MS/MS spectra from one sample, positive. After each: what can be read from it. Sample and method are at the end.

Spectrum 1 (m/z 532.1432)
111.9529 5
112.0500 100 C4H6N3O+
113.0260 5
113.0542 12
116.0725 6
121.9950 5
127.0483 5
136.0623 17
152.0563 8 C5H6N5O+
159.0766 4 C6H11N2O3+
169.0968 5 C8H13N2O2+
173.0542 8 C6H9N2O4+
183.1539 4
189.0821 7
189.1532 4
201.1174 4
202.0827 4
217.1116 5
223.0303 5
225.0886 5
229.1508 6
273.1022 5
274.1033 9
302.0948 7
330.1163 5
347.1990 5
371.1797 6 C17H27N2O7+ loss of C2N3O4P
385.1379 5
391.2011 5
398.1676 4 C16H24N5O7+ loss of C3H3O4P
411.2242 4
433.0945 5
442.9882 5
458.1616 5
486.3244 4
523.2410 4
Tentative composition C19H27N5O11P+. Elutes at 160 s.
Chance of each structure for C19H26N5O11P [M+H]+: Cc1cn(C2CC(OP(=O)(O)OCC3OC(n4ccc(N)nc4=O)CC3O)C(CO)O2)c(=O)[nH]c1=O (0.38) | Cc1cn(C2CC(O)C(COP(=O)(O)OC3CC(n4ccc(N)nc4=O)OC3CO)O2)c(=O)[nH]c1=O (0.06) | other (0.56)

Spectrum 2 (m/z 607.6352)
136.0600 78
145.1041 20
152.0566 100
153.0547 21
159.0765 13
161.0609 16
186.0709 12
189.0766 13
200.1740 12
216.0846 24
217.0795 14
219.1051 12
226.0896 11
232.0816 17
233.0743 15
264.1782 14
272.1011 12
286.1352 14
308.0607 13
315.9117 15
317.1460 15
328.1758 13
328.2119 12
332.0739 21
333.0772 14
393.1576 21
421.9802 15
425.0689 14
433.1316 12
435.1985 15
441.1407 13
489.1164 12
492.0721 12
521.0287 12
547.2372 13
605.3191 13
Low-mass fragments fit 153.0547 C8H9O3+. Elutes at 168 s.

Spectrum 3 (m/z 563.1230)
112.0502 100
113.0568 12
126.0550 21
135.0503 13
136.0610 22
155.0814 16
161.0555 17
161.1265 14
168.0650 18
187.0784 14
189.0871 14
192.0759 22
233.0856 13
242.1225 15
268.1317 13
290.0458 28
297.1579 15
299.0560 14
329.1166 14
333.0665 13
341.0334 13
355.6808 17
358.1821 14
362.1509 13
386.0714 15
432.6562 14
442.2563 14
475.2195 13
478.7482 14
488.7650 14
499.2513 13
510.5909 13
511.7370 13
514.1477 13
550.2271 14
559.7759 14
Low-mass fragments fit 126.0550 C6H8NO2+. Elutes at 197 s.

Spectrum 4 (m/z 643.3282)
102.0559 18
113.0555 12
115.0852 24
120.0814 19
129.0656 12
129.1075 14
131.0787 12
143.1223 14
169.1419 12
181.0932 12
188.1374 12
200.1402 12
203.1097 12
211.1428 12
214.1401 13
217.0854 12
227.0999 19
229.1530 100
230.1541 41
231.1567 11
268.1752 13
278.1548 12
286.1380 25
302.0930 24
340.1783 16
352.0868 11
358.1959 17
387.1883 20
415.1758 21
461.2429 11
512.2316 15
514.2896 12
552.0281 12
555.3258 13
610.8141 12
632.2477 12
Losses from the precursor: C5H7NO3 to 514.2896. Low-mass fragments fit 120.0814 C8H10N+, 115.0852 C5H11N2O+. Commonly read as 120.0814 (phenylalanine immonium), though other structures fit. Elutes at 214 s.

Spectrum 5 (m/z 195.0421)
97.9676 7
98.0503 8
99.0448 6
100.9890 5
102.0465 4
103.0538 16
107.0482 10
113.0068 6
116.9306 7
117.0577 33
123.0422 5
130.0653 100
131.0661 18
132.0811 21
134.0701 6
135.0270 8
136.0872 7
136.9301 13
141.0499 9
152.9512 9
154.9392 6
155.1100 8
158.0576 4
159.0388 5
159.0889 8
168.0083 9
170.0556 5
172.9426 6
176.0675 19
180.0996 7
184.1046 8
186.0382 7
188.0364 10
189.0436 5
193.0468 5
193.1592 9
Low-mass fragments fit 103.0538 C8H7+, 99.0448 C5H7O2+. Elutes at 245 s.

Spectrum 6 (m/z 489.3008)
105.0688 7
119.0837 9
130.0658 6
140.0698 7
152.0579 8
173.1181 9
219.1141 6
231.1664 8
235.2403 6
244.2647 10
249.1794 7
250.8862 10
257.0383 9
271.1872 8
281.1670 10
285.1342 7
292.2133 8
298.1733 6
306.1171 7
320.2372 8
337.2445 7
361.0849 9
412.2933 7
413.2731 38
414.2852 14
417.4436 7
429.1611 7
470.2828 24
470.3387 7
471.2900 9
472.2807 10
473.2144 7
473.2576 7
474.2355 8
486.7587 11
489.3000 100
Losses from the precursor: H2O to 471.2900. Low-mass fragments fit 130.0658 C9H8N+. Commonly read as 130.0658 (indole methylene), though other structures fit. Elutes at 304 s.

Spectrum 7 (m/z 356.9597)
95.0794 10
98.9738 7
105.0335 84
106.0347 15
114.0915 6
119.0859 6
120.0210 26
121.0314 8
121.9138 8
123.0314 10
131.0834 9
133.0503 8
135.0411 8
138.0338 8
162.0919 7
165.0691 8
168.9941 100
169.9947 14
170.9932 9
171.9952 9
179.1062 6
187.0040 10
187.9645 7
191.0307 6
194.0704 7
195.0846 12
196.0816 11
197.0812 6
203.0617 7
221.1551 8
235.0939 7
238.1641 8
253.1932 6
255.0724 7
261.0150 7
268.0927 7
Low-mass fragments fit 119.0859 C9H11+, 114.0915 C6H12NO+. Elutes at 306 s.

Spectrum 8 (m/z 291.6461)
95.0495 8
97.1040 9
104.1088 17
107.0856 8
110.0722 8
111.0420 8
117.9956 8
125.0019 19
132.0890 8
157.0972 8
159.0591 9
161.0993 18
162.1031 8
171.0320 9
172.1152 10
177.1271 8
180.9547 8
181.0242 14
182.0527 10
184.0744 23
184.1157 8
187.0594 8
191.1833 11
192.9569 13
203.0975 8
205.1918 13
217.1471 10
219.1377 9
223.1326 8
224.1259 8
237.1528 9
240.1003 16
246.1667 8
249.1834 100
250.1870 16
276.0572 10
No annotation. Elutes at 384 s.

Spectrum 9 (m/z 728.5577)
101.0752 11
102.0669 9
104.1093 8
109.1034 13
122.1182 9
135.1128 9
151.1573 9
156.1792 8
182.0180 9
184.0723 15 C5H15NO4P+
245.2353 16
249.2550 9 C18H33+
263.2449 24
283.2678 8
307.2993 19 C21H39O+
313.1588 10
313.2809 13
334.2834 9
337.2266 13
337.2741 100 C21H37O3+
338.2771 41
339.2835 60
340.2874 17
341.3002 15
364.2603 12
365.1337 9
390.2724 12 C24H38O4+•
392.2925 21
393.2910 10
441.2667 9
461.2011 8
555.8235 9
585.5084 10
586.4971 11 C34H69NO4P+ loss of C7H10O3
587.5253 11
590.5559 12
Ion C41H79NO7P+, likely [M+H]+ of C41H78NO7P; structure open. Class: Glycerophospholipids. Elutes at 416 s.

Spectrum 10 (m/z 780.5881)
120.0836 11
141.1659 12
146.9790 16
155.0137 10
163.1423 16
168.0656 10 C8H10NO3+
184.0721 100 C5H15NO4P+
186.0799 10
187.0811 9
270.3185 13
290.1644 11
334.2794 10
337.2683 58
339.2927 14 C24H37N+•
340.2893 13
361.2800 15
362.2778 12 C23H38O3+•
366.1302 14
368.3549 11
378.2294 11 C22H35O3P+•
387.1424 10
387.2882 18 C25H39O3+
389.3023 32 C25H41O3+
390.3101 19 C21H45NO3P+
392.2910 11
397.3827 10 C29H49+
419.3244 10 C23H48O4P+
446.3293 10
466.3197 10
496.3446 10
522.8502 11
605.5638 13
639.5740 21
641.5799 11
642.5854 14
721.4916 10
Tentative composition C45H83NO7P+. Class: Glycerophospholipids. Elutes at 444 s.

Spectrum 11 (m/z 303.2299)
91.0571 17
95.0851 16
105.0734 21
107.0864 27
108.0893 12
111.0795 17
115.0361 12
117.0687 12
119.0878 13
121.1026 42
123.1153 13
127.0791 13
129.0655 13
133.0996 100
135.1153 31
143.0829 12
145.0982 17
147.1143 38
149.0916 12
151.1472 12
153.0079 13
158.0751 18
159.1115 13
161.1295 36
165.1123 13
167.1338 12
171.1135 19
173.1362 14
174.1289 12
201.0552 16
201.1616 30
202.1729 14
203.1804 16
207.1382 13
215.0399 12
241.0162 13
Ion formula C20H31O2+; adduct and structure open. Some main peaks are unassigned, so the spectrum may be mixed. Elutes at 457 s.

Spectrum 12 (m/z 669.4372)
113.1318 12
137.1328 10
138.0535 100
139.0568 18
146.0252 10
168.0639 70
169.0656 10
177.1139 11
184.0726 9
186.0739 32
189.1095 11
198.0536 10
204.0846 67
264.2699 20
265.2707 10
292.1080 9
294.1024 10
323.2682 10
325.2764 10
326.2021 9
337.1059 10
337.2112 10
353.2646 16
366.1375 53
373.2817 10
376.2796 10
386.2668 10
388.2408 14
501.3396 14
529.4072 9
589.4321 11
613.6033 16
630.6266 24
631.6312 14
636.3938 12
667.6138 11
Low-mass fragments fit 137.1328 C10H17+, 113.1318 C8H17+. Elutes at 462 s.

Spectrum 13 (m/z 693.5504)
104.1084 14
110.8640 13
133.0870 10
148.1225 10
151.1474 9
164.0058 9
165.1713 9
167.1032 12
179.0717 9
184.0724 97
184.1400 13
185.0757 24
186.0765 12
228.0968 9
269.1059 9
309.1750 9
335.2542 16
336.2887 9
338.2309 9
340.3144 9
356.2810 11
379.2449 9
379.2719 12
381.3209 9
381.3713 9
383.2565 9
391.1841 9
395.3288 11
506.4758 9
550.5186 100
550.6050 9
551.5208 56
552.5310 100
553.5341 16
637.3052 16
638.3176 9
Losses from the precursor: C2H8NO4P to 552.5310. Low-mass fragments fit 151.1474 C11H19+. Elutes at 464 s.

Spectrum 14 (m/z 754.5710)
95.0883 7
111.1128 7
116.0748 10
123.1174 8 C9H15+
127.1241 7
146.9825 23 C4H4O4P+
164.0110 10 C4H7NO4P+
179.1755 7
184.0714 100 C5H15NO4P+
185.0735 11
186.0749 13
253.2863 11 C18H37+
274.0790 7
307.3014 14
310.3168 8
333.3129 7 C23H41O+
337.2701 13 C21H37O3+
339.2880 17 C21H39O3+
340.2914 22
361.2727 11 C23H37O3+
363.2896 52 C23H39O3+
364.2790 9
365.3010 7 C23H41O3+
392.2929 23
392.3464 7
416.2262 7
474.3136 7
496.2474 7
573.4827 10 C37H65O4+ loss of C6H16NO3P
609.5283 7
611.5311 8
612.5388 7
613.5605 9
615.5635 17
617.5790 7
697.4813 13
Tentative composition C43H81NO7P+. Elutes at 471 s.

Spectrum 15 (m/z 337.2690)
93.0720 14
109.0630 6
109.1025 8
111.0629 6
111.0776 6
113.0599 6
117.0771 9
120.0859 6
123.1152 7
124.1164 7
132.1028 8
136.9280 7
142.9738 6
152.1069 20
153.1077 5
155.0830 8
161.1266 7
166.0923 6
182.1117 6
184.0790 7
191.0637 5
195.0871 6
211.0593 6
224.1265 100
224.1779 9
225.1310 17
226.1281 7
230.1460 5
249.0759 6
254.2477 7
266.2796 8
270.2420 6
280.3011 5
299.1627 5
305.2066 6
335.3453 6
Low-mass fragments fit 113.0599 C6H9O2+. Elutes at 471 s.

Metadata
Organism or sample type: Homo sapiens
MS platform: maXis
Sample: clinical group: cystic fibrosis; material: cystic fibrosis sputum; treatment: culture in medium at set pH; dose: pH 6
Study: WinCF pH Experiment Dec 2015
Keywords: Cystic Fibrosis
